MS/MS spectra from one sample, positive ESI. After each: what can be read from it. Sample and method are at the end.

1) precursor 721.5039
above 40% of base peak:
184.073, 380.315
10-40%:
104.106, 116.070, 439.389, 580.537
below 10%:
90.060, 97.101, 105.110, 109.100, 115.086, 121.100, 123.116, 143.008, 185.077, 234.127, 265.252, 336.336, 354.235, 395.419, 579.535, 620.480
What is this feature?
Small ions: 116.070 C5H10NO2+, 104.106 C5H14NO+. Often a marker: 104.106 (choline); isomers are possible. RT = 1327 s

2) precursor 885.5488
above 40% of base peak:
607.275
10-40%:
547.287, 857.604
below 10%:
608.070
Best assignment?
Best ion formula, uncertain: C55H73N4O6+. A better scan would help confirm this. RT = 1328 s

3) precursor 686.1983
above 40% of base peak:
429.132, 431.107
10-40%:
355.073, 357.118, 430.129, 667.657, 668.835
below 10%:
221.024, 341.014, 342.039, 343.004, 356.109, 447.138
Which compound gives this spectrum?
Likely siloxane background ion. A better scan would help confirm this. Estimated probability 0.93. RT = 1331 s

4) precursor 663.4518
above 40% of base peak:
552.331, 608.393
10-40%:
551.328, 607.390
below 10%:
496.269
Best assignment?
Likely formula C42H63O4P ([M+H]+, ion C42H64O4P+). RT = 1334 s

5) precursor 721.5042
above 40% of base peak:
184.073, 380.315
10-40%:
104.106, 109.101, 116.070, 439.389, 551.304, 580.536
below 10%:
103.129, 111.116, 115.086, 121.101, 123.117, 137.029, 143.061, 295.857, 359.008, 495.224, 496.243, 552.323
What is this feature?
Small ions: 123.117 C9H15+, 121.101 C9H13+, 116.070 C5H10NO2+, 115.086 C5H11N2O+, 111.116 C8H15+, 109.101 C8H13+, 104.106 C5H14NO+. RT = 1337 s

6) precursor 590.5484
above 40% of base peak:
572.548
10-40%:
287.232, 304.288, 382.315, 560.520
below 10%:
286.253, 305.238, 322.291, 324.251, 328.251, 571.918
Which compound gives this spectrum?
The ion is C38H72NO3+. A better scan would help confirm this. Much of the strong signal is not assigned to this ion. RT = 1337 s

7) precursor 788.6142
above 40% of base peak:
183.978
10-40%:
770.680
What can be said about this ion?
Best ion formula, uncertain: C44H87NO8P+. RT = 1339 s

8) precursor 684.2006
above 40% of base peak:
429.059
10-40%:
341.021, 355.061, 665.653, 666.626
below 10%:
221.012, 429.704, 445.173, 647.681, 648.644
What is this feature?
Likely siloxane background ion. A better scan would help confirm this. Estimated probability 0.93. RT = 1341 s

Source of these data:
Source given for the study: soil microbial community
MS platform: LTQ Orbitrap Velos Pro
Preparation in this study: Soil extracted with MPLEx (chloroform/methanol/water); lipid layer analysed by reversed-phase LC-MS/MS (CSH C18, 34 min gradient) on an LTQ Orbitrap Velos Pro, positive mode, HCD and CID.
Sample metadata: method: LC-MS/MS positive mode, reversed-phase lipidomics; material: arid grassland soil; time: 90 min after wet-up; treatment: rewetting with water to 19% gravimetric water
Study: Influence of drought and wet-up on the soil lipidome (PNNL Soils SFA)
